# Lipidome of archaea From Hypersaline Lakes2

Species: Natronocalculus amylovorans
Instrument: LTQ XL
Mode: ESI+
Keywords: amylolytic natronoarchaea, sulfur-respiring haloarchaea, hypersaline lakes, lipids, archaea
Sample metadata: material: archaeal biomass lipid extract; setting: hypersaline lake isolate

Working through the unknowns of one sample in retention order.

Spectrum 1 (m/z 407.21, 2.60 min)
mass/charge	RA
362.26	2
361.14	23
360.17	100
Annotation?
Ion formula probably C23H27N4O3+. Estimated probability 0.54.

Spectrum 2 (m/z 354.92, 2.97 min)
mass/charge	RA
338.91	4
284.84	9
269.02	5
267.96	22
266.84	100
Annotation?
Likely inorganic or metal-containing ion. Estimated probability 0.65.

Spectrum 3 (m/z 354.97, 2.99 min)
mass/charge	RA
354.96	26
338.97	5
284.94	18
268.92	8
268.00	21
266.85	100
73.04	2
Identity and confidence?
Likely inorganic or metal-containing ion. Estimated probability 0.65.

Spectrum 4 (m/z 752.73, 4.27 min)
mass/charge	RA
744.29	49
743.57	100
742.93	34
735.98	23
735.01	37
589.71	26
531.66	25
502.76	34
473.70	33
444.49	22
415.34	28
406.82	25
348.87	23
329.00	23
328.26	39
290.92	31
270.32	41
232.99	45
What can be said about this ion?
Ion formula probably C51H94NO2+.

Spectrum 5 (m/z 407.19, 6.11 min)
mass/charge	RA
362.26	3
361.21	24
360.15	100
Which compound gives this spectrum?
Ion formula probably C25H28ClN2O+. Estimated probability 0.62.

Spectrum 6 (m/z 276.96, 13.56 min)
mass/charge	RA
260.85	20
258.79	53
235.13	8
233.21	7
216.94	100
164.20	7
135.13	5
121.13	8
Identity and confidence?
Likely inorganic or metal-containing ion. Estimated probability 0.65.

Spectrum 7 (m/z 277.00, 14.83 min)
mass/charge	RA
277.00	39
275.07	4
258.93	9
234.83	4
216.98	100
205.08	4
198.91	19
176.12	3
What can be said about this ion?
Likely inorganic or metal-containing ion. Estimated probability 0.65.

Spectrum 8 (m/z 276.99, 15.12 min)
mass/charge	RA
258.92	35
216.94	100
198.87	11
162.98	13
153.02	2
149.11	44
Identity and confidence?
Likely inorganic or metal-containing ion. Estimated probability 0.65.

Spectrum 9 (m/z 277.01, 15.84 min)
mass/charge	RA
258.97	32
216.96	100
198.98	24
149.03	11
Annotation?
Likely inorganic or metal-containing ion. Estimated probability 0.65.

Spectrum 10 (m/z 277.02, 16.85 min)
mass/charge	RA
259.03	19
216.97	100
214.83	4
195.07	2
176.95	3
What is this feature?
Likely inorganic or metal-containing ion. Estimated probability 0.65.

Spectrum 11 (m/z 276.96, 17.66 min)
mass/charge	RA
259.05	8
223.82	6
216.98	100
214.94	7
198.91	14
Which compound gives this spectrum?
Likely inorganic or metal-containing ion. Estimated probability 0.65.

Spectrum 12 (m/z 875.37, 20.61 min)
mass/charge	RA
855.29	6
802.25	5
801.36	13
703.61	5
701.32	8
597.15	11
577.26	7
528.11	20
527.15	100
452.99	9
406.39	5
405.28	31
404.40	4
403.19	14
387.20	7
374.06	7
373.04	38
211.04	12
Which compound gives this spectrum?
Ion formula probably C42H60NaO18+. Estimated probability 0.57.

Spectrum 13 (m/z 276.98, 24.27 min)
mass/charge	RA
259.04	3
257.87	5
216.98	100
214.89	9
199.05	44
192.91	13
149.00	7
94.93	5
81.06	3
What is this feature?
Likely inorganic or metal-containing ion. Estimated probability 0.65.

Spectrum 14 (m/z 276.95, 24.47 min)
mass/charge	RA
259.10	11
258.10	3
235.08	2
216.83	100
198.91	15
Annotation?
Likely inorganic or metal-containing ion. Estimated probability 0.65.

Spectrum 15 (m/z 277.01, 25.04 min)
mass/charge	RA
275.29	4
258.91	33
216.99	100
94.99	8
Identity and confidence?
Likely inorganic or metal-containing ion. Estimated probability 0.65.

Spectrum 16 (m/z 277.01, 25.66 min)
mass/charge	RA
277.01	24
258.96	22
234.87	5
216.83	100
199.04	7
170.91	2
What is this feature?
Likely inorganic or metal-containing ion. Estimated probability 0.65.

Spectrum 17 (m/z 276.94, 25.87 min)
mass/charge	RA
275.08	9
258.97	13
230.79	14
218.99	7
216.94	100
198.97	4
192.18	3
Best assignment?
Likely inorganic or metal-containing ion. Estimated probability 0.65.

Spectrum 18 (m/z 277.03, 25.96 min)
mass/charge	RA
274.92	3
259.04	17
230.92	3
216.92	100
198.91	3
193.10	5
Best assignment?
Likely inorganic or metal-containing ion. Estimated probability 0.65.

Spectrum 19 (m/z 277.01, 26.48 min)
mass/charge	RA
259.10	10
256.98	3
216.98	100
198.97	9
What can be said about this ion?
Likely inorganic or metal-containing ion. Estimated probability 0.65.

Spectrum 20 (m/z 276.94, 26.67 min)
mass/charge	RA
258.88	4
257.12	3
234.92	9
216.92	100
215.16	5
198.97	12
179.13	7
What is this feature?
Likely inorganic or metal-containing ion. Estimated probability 0.65.

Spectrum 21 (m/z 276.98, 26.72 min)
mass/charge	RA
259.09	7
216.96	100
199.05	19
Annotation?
Likely inorganic or metal-containing ion. Estimated probability 0.65.

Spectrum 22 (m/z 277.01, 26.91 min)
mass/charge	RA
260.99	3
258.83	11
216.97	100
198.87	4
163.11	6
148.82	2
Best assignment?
Likely inorganic or metal-containing ion. Estimated probability 0.65.

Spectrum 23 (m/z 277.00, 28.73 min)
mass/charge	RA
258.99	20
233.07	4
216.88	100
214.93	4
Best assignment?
Likely inorganic or metal-containing ion. Estimated probability 0.65.

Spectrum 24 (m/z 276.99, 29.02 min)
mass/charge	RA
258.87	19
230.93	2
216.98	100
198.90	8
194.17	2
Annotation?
Likely inorganic or metal-containing ion. Estimated probability 0.65.

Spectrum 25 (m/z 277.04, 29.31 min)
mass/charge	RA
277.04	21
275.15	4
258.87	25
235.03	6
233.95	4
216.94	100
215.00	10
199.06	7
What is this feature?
Likely inorganic or metal-containing ion. Estimated probability 0.65.
